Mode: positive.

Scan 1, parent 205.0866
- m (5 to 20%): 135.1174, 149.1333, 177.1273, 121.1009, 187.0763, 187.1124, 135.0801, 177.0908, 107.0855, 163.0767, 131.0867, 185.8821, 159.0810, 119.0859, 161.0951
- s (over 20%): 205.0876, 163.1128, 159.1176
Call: Ion formula probably C12H13O3+. This scan alone may not settle the call. Eluted at 10.5 min.

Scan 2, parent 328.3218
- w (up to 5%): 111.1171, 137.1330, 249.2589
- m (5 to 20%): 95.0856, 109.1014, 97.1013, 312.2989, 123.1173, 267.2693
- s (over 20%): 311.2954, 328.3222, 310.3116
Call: [M+H]+ of C20H41NO2; probably NAE 18:0, CCCCCCCCCCCCCCCCCC(=O)NCCO or a near isomer. Likely class: Organonitrogen compounds. Confidence 0.70. Eluted at 10.7 min.
Annotated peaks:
95.0856 C7H11+
97.1013 C7H13+
109.1014 C8H13+
123.1173 C9H15+
267.2693 C18H35O+ (C2H7NO lost)
310.3116 C20H40NO+ (H2O lost)
311.2954 C20H39O2+ (NH3 lost)
328.3222 C20H42NO2+ (precursor)
Possible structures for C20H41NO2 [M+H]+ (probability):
NAE 18:0, CCCCCCCCCCCCCCCCCC(=O)NCCO, p=0.70
other, p=0.30

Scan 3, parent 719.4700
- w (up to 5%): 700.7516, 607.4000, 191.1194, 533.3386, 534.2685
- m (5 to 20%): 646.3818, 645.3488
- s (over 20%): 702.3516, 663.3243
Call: Ion formula probably C36H72KO11+. This ion alone may not settle the call. Some main peaks are unassigned, so the spectrum may be mixed. Eluted at 10.7 min.

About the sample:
Sample origin: Homo sapiens
Acquired on: LTQ Velos ETD
Material: cerebrospinal fluid
Method: lipidomics LC-MS/MS positive mode
Clinical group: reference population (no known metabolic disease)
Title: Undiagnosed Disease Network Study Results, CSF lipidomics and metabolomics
